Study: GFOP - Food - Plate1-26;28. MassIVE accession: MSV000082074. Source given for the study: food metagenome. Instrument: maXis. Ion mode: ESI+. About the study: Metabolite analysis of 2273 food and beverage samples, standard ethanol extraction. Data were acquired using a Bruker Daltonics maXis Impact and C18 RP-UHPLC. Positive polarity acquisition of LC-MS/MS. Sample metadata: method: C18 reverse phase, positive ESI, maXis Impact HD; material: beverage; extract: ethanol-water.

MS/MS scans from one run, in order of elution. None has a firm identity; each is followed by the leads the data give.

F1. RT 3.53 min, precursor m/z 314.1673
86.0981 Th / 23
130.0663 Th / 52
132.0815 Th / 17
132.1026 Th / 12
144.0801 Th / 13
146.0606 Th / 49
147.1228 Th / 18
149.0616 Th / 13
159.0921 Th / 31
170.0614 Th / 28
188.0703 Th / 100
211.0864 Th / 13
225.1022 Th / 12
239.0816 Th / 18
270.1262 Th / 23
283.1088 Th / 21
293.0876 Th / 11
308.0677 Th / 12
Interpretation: Low-mass fragments fit 159.0921 C10H11N2+, 132.0815 C9H10N+. No confident formula. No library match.

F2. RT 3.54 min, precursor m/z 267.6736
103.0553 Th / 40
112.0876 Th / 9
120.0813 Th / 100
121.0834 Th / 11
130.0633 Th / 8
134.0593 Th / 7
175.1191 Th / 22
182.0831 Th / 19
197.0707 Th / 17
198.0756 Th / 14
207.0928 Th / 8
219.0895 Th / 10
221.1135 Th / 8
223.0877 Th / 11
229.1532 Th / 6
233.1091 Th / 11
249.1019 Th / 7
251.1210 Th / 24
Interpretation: No confident formula. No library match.

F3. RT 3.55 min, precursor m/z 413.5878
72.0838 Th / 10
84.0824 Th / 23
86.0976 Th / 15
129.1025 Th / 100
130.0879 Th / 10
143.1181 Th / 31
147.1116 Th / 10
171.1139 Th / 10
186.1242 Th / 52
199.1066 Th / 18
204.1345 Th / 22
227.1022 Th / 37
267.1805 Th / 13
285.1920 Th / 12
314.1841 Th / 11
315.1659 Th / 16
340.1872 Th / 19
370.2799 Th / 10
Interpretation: Low-mass fragments fit 143.1181 C7H15N2O+, 129.1025 C6H13N2O+. No confident formula. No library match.

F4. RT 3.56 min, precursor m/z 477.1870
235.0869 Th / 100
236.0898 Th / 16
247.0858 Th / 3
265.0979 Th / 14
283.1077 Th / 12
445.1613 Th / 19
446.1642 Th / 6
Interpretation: Neutral losses: CH4O to 445.1613. Main product ions: 445.1613 C22H25N2O8+, 265.0979 C16H13N2O2+, 235.0869 C15H11N2O+. C23H29N2O9+; most likely C23H28N2O9 as [M+H]+. No structure assigned. (p = 0.73)

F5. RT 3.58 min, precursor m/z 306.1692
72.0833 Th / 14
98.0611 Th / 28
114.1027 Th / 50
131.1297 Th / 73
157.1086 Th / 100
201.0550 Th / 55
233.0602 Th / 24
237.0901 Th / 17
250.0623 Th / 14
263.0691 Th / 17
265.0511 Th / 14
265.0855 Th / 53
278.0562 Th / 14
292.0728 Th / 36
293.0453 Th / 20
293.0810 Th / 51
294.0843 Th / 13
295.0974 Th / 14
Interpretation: Low-mass fragments fit 157.1086 C6H13N4O+, 131.1297 C5H15N4+, 114.1027 C5H12N3+. No confident formula. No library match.

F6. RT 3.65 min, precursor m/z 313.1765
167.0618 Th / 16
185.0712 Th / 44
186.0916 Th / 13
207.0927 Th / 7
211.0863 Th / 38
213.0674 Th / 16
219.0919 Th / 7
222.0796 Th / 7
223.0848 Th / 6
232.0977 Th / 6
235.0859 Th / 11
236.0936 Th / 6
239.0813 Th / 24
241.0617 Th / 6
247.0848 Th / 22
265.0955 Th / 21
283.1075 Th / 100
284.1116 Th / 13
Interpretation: Reads as calcium adduct ion (CaC9H29N4O5+). (p = 0.55)

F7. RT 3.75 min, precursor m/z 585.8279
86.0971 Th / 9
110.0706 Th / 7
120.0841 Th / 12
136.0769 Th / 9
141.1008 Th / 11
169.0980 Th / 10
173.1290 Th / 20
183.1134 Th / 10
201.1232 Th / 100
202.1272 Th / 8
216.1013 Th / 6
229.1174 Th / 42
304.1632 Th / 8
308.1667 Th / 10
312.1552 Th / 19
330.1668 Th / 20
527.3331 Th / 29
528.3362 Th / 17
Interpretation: Low-mass fragments fit 173.1290 C8H17N2O2+, 169.0980 C8H13N2O2+, 86.0971 C5H12N+. No confident formula. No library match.

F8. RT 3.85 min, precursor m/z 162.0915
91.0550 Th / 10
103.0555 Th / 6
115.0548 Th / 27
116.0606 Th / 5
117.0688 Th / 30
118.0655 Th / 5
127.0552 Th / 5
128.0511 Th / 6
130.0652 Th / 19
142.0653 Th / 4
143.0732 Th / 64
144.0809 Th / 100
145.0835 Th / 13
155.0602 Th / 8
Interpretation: Neutral losses: H2O to 144.0809, CH4O to 130.0652. Assigned ions: 144.0809 C10H10N+, 130.0652 C9H8N+, 127.0552 C10H7+, 118.0655 C8H8N+, 115.0548 C9H7+, 91.0550 C7H7+. Likely Indole-3-ethanol, OCCc1c[nH]c2ccccc12 (C10H11NO, [M+H]+). Class: Indoles and derivatives. (p = 0.77).
Possible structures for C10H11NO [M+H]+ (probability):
- Indole-3-ethanol, OCCc1c[nH]c2ccccc12 77%
- not listed 23%

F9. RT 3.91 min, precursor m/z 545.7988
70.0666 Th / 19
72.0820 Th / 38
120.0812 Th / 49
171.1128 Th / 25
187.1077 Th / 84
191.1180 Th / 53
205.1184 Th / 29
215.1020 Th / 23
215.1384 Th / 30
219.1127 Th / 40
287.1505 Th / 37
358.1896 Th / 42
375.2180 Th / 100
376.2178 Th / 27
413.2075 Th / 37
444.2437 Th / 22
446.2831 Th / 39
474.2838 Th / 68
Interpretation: Low-mass fragments fit 171.1128 C8H15N2O2+, 120.0812 C8H10N+. No confident formula. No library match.

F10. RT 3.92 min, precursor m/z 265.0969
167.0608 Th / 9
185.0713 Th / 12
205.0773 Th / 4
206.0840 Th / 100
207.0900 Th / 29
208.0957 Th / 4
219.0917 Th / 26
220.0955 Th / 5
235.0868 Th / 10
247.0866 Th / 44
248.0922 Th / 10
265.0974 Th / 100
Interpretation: Neutral losses: H2O to 247.0866, CH2O2 to 219.0917. Peaks explained: 247.0866 C16H11N2O+, 235.0868 C15H11N2O+, 219.0917 C15H11N2+, 185.0713 C11H9N2O+. Likely Perlolyrine, OCc1ccc(-c2nccc3c2[nH]c2ccccc23)o1 (C16H12N2O2, [M+H]+). (p = 0.74).
Possible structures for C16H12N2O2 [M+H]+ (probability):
- Perlolyrine, OCc1ccc(-c2nccc3c2[nH]c2ccccc23)o1 74%
- not listed 26%

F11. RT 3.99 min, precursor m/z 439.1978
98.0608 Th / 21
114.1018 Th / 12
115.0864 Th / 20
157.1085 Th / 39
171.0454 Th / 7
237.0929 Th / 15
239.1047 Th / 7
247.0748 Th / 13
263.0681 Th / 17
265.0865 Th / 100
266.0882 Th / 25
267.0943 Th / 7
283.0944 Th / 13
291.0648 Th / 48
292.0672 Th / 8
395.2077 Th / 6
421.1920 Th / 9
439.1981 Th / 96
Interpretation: Main product ions: 265.0865 C17H13O3+, 171.0454 C11H7O2+, 157.1085 C6H13N4O+, 115.0864 C5H11N2O+, 114.1018 C5H12N3+, 98.0608 C5H8NO+. [M+H]+ of C23H26N4O5; a weak lead is NC(N)=NCCCCNC(=O)C1c2cc(C=CC(=O)O)ccc2OC1c1ccc(O)cc1 or something close to it. (p = 0.51).
Possible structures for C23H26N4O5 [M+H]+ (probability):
- NC(N)=NCCCCNC(=O)C1c2cc(C=CC(=O)O)ccc2OC1c1ccc(O)cc1 38%
- NC(N)=NCCCCNC(=O)C=Cc1ccc2c(c1)C(C(=O)O)C(c1ccc(O)cc1)O2 7%
- N=C(N)NCCCCNC(=O)C1C(=Cc2ccc(O)cc2)C(=O)OC1c1ccc(O)cc1 (in silico) 3%
- not listed 52%

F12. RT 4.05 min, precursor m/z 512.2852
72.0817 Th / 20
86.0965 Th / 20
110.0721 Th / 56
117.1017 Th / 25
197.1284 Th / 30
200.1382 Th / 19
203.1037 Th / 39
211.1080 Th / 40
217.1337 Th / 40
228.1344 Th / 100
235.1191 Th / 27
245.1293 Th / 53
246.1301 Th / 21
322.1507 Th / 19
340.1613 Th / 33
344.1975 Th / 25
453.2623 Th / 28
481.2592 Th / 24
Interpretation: Low-mass fragments fit 86.0965 C5H12N+. No confident formula. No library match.

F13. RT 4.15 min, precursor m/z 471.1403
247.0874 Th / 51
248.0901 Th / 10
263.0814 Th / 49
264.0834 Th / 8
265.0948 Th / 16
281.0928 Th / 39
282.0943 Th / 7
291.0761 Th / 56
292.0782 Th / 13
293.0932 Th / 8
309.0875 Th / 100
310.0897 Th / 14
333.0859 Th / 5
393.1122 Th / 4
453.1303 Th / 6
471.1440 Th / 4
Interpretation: Neutral losses: C6H10O5 to 309.0875, C6H12O6 to 291.0761. Assigned ions: 309.0875 C17H13N2O4+, 293.0932 C17H13N2O3+, 291.0761 C17H11N2O3+, 281.0928 C16H13N2O3+, 263.0814 C16H11N2O2+, 247.0874 C16H11N2O+. C23H23N2O9+; most likely C23H22N2O9 as [M+H]+. No structure assigned. (p = 0.73)

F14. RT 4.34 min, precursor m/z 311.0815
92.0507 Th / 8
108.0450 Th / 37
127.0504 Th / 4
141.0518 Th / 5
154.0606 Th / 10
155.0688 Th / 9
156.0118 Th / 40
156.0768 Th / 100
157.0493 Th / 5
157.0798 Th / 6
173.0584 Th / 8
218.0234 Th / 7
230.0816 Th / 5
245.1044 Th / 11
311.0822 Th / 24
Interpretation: Main product ions: 156.0768 C6H10N3O2+, 156.0118 C6H6NO2S+. Likely Sulfadimethoxine, COc1cc(NS(=O)(=O)c2ccc(N)cc2)nc(OC)n1 (C12H14N4O4S, [M+H]+). Class: Benzene and substituted derivatives. (p = 0.79).
Possible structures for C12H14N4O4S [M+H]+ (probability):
- Sulfadimethoxine, COc1cc(NS(=O)(=O)c2ccc(N)cc2)nc(OC)n1 79%
- sulphamoprine, COc1cc(OC)nc(NS(=O)(=O)c2ccc(N)cc2)n1 9%
- Sulfadoxine, COc1ncnc(NS(=O)(=O)c2ccc(N)cc2)c1OC 5%
- not listed 7%

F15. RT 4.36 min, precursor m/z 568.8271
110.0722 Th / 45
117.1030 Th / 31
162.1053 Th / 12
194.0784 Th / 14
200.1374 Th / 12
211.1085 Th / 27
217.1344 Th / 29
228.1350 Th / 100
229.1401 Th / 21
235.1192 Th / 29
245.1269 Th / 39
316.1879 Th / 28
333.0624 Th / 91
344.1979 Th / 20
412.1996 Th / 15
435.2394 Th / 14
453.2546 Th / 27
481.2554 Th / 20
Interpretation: Low-mass fragments fit 117.1030 C5H13N2O+. No confident formula. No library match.

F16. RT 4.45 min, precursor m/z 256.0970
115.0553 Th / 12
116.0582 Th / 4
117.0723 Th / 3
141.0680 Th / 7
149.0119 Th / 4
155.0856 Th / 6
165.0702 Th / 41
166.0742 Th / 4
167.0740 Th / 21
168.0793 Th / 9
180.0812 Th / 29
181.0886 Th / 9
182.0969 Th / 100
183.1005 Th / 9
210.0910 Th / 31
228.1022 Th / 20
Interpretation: Neutral losses: CO to 228.1022, CH2O2 to 210.0910, C2H2O3 to 182.0969. Fragment formulas: 228.1022 C14H14NO2+, 210.0910 C14H12NO+, 182.0969 C13H12N+, 180.0812 C13H10N+, 165.0702 C13H9+, 115.0553 C9H7+. Tentatively O=Cc1ccc2n1C(Cc1ccccc1)C(=O)OC2 (C15H13NO3, [M+H]+). (p = 0.55).
Possible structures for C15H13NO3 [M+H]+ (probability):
- O=Cc1ccc2n1C(Cc1ccccc1)C(=O)OC2 55%
- O=C(O)Cc1cc2c([nH]1)C(=O)c1ccccc1CC2 4%
- not listed 41%

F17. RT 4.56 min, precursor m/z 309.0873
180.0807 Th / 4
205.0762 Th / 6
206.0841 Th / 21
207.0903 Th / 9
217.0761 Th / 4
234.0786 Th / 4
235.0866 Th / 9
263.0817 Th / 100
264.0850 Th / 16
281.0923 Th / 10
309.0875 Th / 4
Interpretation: Neutral losses: CO to 281.0923, CH2O2 to 263.0817. Fragment formulas: 281.0923 C16H13N2O3+, 263.0817 C16H11N2O2+, 235.0866 C15H11N2O+, 205.0762 C14H9N2+. Likely Flazin, O=C(O)c1cc2c([nH]c3ccccc32)c(-c2ccc(CO)o2)n1 (C17H12N2O4, [M+H]+). Class: Harmala alkaloids. (p = 0.81).
Possible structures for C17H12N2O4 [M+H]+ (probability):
- Flazin, O=C(O)c1cc2c([nH]c3ccccc32)c(-c2ccc(CO)o2)n1 81%
- not listed 19%

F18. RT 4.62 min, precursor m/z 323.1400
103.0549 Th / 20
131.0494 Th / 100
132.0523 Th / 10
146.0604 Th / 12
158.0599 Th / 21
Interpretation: Main product ions: 158.0599 C10H8NO+, 131.0494 C9H7O+, 103.0549 C8H7+. Tentatively O=C(C=Cc1ccccc1)NCCC1(O)C(=O)Nc2ccccc21 (C19H18N2O3, [M+H]+). (p = 0.68).
Possible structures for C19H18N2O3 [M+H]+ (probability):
- O=C(C=Cc1ccccc1)NCCC1(O)C(=O)Nc2ccccc21 68%
- not listed 32%

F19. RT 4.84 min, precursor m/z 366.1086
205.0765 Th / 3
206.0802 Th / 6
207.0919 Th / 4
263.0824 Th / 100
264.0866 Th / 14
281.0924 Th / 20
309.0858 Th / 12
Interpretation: Fragment formulas: 281.0924 C16H13N2O3+, 263.0824 C16H11N2O2+, 207.0919 C14H11N2+. C19H16N3O5+; most likely C19H15N3O5 as [M+H]+. No structure assigned. (p = 0.81).
Possible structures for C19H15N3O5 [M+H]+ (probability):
- O=C(O)CNC(=O)c1cc2c([nH]c3ccccc32)c(-c2ccc(CO)o2)n1 (in silico) 14%
- O=C(O)CNC(=O)c1nc(-c2ccc(Oc3ccccc3)cn2)ccc1O 11%
- not listed 75%

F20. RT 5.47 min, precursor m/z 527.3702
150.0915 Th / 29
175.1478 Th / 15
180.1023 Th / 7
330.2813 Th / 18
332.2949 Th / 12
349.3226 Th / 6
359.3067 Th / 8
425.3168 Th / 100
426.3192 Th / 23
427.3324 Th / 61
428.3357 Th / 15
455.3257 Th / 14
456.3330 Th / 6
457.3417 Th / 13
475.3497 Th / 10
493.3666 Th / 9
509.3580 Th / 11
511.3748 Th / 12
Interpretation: C28H51N2O7+; most likely C28H50N2O7 as [M+H]+. No structure assigned. This scan alone may not settle the call. (p = 0.80)

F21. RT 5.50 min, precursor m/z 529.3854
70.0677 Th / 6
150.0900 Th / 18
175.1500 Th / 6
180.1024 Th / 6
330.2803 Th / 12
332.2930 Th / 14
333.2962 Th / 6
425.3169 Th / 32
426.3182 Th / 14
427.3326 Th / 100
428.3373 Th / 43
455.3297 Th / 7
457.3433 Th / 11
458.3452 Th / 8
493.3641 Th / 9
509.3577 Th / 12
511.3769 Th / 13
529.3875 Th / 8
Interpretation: Main product ions: 511.3769 C28H51N2O6+, 493.3641 C28H49N2O5+, 457.3433 C28H45N2O3+, 427.3326 C27H43N2O2+, 425.3169 C27H41N2O2+, 180.1024 C10H14NO2+. Ion formula probably C28H53N2O7+. (p = 0.69)

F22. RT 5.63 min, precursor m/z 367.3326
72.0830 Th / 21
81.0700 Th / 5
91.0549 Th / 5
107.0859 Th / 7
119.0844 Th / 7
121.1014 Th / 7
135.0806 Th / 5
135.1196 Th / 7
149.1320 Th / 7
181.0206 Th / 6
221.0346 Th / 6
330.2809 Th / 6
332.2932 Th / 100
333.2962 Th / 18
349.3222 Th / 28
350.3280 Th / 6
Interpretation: Neutral losses: H2O to 349.3222. Ion formula probably C22H43N2O2+. This scan alone may not settle the call.

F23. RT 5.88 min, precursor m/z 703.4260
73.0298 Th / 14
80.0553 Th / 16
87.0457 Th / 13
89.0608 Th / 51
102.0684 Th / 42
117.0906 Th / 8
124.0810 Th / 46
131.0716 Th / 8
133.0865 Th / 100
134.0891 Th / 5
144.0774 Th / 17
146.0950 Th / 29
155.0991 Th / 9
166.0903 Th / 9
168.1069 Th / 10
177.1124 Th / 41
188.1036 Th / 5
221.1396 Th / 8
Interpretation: Low-mass fragments fit 144.0774 C5H10N3O2+, 133.0865 C6H13O3+. No confident formula. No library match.

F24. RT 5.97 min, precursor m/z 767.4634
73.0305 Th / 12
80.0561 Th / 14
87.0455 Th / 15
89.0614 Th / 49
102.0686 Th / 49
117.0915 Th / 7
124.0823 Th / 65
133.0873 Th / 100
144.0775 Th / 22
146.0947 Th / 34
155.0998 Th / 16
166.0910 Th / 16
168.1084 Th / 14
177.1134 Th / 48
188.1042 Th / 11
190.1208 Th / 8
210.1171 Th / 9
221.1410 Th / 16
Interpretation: Fragment formulas: 177.1134 C8H17O4+, 117.0915 C6H13O2+. Ion formula probably C34H71O18+.

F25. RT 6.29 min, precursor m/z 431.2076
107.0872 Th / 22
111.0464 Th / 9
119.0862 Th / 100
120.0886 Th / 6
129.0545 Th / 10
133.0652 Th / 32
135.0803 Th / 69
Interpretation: Ion formula probably C24H31O7+. This scan alone may not settle the call. (p = 0.90)
